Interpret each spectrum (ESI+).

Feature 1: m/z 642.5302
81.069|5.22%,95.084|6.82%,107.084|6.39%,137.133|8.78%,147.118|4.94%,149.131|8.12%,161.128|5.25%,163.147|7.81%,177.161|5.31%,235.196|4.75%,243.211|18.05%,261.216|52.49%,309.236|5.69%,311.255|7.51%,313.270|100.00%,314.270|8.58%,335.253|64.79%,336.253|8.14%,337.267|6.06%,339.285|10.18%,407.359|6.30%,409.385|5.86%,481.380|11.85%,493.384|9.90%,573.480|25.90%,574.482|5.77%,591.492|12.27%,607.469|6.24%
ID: Ion formula probably C37H72NO7+. This scan alone may not settle the call. It comes off at 16.7 min.

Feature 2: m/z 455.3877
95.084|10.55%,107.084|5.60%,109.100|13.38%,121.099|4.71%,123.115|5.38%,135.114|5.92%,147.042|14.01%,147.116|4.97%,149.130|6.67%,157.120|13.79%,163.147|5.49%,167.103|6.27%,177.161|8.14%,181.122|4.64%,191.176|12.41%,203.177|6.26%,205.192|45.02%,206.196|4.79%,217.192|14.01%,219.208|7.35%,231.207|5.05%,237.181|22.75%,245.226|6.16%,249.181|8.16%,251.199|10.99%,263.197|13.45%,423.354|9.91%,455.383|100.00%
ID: Ion formula probably C31H51O2+. This scan alone may not settle the call. It comes off at 16.7 min.

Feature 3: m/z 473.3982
95.084|24.30% = C7H11+,109.100|32.86% = C8H13+,111.116|8.73% = C8H15+,121.099|14.88%,123.114|14.34%,135.117|14.77% = C10H15+,137.129|14.29%,149.130|17.48%,163.146|13.02% = C12H19+,177.163|15.42%,181.121|13.05% = C11H17O2+,191.176|27.51%,195.135|12.50%,203.176|33.57%,205.193|73.93%,209.149|21.34%,217.192|27.25%,219.208|16.03% = C16H27+,223.169|8.72% = C14H23O2+,237.183|14.79% = C15H25O2+,245.221|12.10%,249.184|10.07% = C16H25O2+,263.197|14.45% = C17H27O2+,331.296|10.58% = C23H39O+,443.384|36.28% = C30H51O2+,455.385|42.63% = C31H51O2+,456.384|14.86%,473.392|100.00% = precursor
ID: Ion C31H53O3+, likely [M+H]+ of C31H52O3; structure open. Confidence 0.75. It comes off at 16.9 min.

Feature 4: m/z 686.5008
91.053|4.42% = C7H7+,95.047|5.61% = C6H7O+,119.048|3.28%,119.084|4.18% = C9H11+,123.042|9.02% = C7H7O2+,135.079|4.94% = C9H11O+,147.042|100.00% = C9H7O2+,147.078|24.80%,148.047|4.87%,163.073|15.99%,165.051|4.02%,635.464|2.09%
ID: Ion C41H68NO7+, likely [M+NH4]+ of C41H64O7; structure open. This scan alone may not settle the call. Confidence 0.76. It comes off at 16.8 min.

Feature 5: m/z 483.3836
95.084|5.40% = C7H11+,109.099|5.69% = C8H13+,121.099|3.85%,123.115|18.97% = C9H15+,149.131|3.14%,151.146|6.98%,179.178|11.60% = C13H23+,187.146|3.37%,189.160|4.52%,191.175|3.34%,203.178|3.68%,205.193|8.73%,217.157|3.55%,217.195|4.61%,219.206|3.83%,227.178|11.51% = C17H23+,243.209|4.45% = C18H27+,245.185|3.88%,269.222|6.93%,277.176|29.03% = C17H25O3+,287.193|5.56%,405.346|21.08% = C30H45+,406.352|3.95%,423.357|51.95% = C30H47O+,424.361|11.49%,465.368|97.75% = C32H49O2+,466.370|23.79%,483.378|100.00% = precursor
ID: Ion C32H51O3+, likely [M+H]+ of C32H50O3; structure open. Confidence 0.80. It comes off at 16.9 min.

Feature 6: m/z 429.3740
95.082|3.50%,109.100|7.62% = C8H13+,123.115|3.88% = C9H15+,137.130|3.09%,149.129|3.52%,163.110|7.40% = C11H15O+,163.147|4.33% = C12H19+,165.088|38.87%,175.147|4.61% = C13H19+,177.088|3.77%,177.164|9.74%,189.162|6.54%,191.105|3.11% = C12H15O2+,191.178|6.10%,203.177|9.52%,204.181|3.56%,205.121|5.91% = C13H17O2+,205.194|3.14%,217.192|10.52%,221.186|3.06%,269.223|3.04% = C20H29+,393.350|16.86% = C29H45+,393.400|4.24%,394.348|9.40%,411.357|27.76% = C29H47O+,412.360|21.88%,413.360|3.06%,429.368|100.00% = precursor
ID: Ion formula C29H49O2+; adduct and structure open. Confidence 0.93. It comes off at 16.9 min.

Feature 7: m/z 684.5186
95.084|9.97% = C7H11+,107.084|8.19% = C8H11+,109.099|21.28%,121.100|9.83%,135.115|12.94% = C10H15+,147.042|59.96%,147.115|13.49% = C11H15+,149.132|16.58%,159.116|8.94% = C12H15+,161.132|12.71%,163.147|13.16% = C12H19+,175.146|8.64%,177.162|16.60%,187.145|8.09%,189.161|13.68%,191.177|11.68%,203.179|42.21%,215.175|9.74%,217.192|18.07%,285.203|9.67% = C16H29O4+,312.105|11.79%,325.284|35.13%,407.363|64.70% = C30H47+,408.367|12.23%,441.368|100.00% = C30H49O2+,442.369|22.00%,649.474|16.48% = C42H65O5+,684.511|30.03% = precursor
ID: Ion C42H70NO6+, likely [M+NH4]+ of C42H66O6; structure open. Confidence 0.85. It comes off at 17.0 min.

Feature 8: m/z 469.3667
95.084|6.52% = C7H11+,109.100|14.33% = C8H13+,121.099|7.89%,123.116|6.59% = C9H15+,135.115|5.85% = C10H15+,137.133|3.03%,151.148|4.06% = C11H19+,161.128|3.44%,163.113|2.79% = C11H15O+,163.147|5.70% = C12H19+,181.082|10.19%,187.146|3.17% = C14H19+,189.157|4.02%,191.178|5.49%,203.177|6.03%,205.193|15.81%,217.189|4.48%,219.208|4.74% = C16H27+,247.160|2.58%,273.255|5.35% = C20H33+,409.369|2.92%,427.383|5.70%,433.399|2.59%,451.317|4.22%,451.359|5.09% = C31H47O2+,451.409|4.42%,453.376|3.08%,469.361|100.00%
ID: Ion formula probably C31H49O3+. Confidence 0.59. It comes off at 16.8 min.

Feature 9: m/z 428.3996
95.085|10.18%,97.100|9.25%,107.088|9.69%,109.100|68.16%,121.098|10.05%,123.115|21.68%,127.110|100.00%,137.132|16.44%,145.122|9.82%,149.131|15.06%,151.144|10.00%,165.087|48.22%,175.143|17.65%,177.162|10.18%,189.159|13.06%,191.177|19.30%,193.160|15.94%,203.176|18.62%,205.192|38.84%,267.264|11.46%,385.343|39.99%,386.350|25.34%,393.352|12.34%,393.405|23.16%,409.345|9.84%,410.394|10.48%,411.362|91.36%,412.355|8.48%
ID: Ion formula probably C30H51O+. The selected precursor is its M+1 isotope peak. Confidence 0.61. It comes off at 17.0 min.

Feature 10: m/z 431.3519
83.085|1.38%,85.100|1.73% = C6H13+,97.099|1.54%,109.101|1.44%,111.116|1.82% = C8H15+,151.074|5.40% = C9H11O2+,165.053|2.37% = C9H9O3+,165.088|4.59%,166.092|1.39%,167.068|42.46% = C9H11O3+,168.071|3.27%,177.090|2.54% = C11H13O2+,179.069|2.78% = C10H11O3+,181.084|2.07% = C10H13O3+,189.087|1.51%,191.103|1.26%,193.083|4.49%,203.102|1.95%,205.118|1.35%,207.098|9.00%,217.121|1.75% = C14H17O2+,221.114|5.45% = C13H17O3+,235.130|2.86% = C14H19O3+,249.145|1.53%,291.300|1.17%,403.353|2.31% = C27H47O2+,413.338|5.65% = C28H45O2+,431.347|100.00% = precursor
ID: Ion C28H47O3+, likely [M+H]+ of C28H46O3; structure open. Confidence 0.75. It comes off at 16.8 min.
Structure candidates for C28H46O3 [M+H]+, most likely first: CC(=CCC1=C(O)C(C)=C(C)C(=O)C1=O)CCCC(C)CCCC(C)CCCC(C)C, p=0.25; CC1=C(C)C2=C(CCC(C)(CCCC(C)CCCC(C)CCCC(C)C)O2)C(=O)C1=O, p=0.19; 2-hexadecyl-2,7,8-trimethyl-3,4-dihydrochromene-5,6-dione, CCCCCCCCCCCCCCCCC1(C)CCC2=C(O1)C(C)=C(C)C(=O)C2=O, p=0.03; other, p=0.53

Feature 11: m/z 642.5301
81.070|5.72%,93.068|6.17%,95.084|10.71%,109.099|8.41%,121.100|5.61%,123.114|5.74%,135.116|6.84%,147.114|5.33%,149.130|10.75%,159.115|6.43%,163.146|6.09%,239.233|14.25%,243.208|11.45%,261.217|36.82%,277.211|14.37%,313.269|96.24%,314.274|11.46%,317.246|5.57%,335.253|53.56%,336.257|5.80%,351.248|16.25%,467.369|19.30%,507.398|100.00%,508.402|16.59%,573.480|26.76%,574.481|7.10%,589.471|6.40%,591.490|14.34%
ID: Ion formula probably C37H72NO7+. This scan alone may not settle the call. Much of the strong signal is not assigned to this ion. It comes off at 16.8 min.

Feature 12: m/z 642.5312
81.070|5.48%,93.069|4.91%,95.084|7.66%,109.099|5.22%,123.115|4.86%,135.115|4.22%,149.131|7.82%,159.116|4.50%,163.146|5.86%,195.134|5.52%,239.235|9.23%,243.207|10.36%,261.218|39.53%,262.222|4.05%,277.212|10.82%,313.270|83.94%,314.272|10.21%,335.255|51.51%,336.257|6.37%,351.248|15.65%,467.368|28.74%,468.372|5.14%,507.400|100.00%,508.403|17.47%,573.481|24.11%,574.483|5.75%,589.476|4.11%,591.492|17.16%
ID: Ion formula probably C37H72NO7+. Much of the strong signal is not assigned to this ion. It comes off at 16.8 min.

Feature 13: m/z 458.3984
95.084|4.12% = C7H11+,109.099|4.09% = C8H13+,137.131|2.13%,149.131|2.33%,191.177|3.02%,205.191|13.07%,219.207|4.41%,223.165|2.44%,397.342|100.00% = C28H45O+,398.344|22.92%,423.355|6.40%,441.366|39.84%,442.369|7.84%
ID: Ion C30H52NO2+, likely [M+NH4]+ of C30H48O2; structure open. This scan alone may not settle the call. Confidence 0.91. It comes off at 16.7 min.

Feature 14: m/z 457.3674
85.065|6.65% = C5H9O+,95.084|12.50% = C7H11+,109.099|18.87%,121.101|7.78%,135.114|6.43%,149.133|10.22%,163.147|10.52% = C12H19+,177.161|7.06%,179.104|7.98%,181.119|16.32%,183.100|11.08% = C10H15O3+,191.178|14.89%,195.136|10.62% = C12H19O2+,205.192|47.58%,207.136|6.89% = C13H19O2+,217.193|9.31%,219.209|10.54% = C16H27+,221.153|10.14% = C14H21O2+,231.208|12.01% = C17H27+,233.153|7.01% = C15H21O2+,235.166|7.34%,245.223|7.05%,397.341|29.91%,399.322|22.31% = C27H43O2+,425.336|68.31% = C29H45O2+,426.341|13.33%,441.368|23.88%,457.364|100.00% = precursor
ID: Ion formula probably C30H49O3+. Confidence 0.86. It comes off at 16.8 min.

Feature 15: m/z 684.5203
95.086|16.98% = C7H11+,107.084|10.23% = C8H11+,109.099|17.59%,121.100|10.64%,133.099|9.66%,135.115|18.33%,137.133|12.30%,147.042|25.27% = C9H7O2+,147.114|11.94%,149.132|13.04%,161.132|14.47%,163.146|11.55%,175.148|11.10% = C13H19+,177.162|12.63%,187.145|15.58%,189.161|11.61%,191.177|14.27%,201.161|10.45%,203.177|45.34%,215.175|9.46%,217.193|15.95%,325.286|36.38% = C24H37+,407.363|64.26% = C30H47+,408.366|18.32%,441.368|100.00% = C30H49O2+,442.375|21.30%,649.474|12.73% = C42H65O5+,684.515|17.80% = precursor
ID: Ion C42H70NO6+, likely [M+NH4]+ of C42H66O6; structure open. Confidence 0.85. It comes off at 17.1 min.

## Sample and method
Source: Euphorbia platyclada
MS platform: Maxis II q-TOF
Preparation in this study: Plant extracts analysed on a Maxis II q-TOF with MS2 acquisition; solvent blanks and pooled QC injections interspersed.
Study: Various plant parts
Accession: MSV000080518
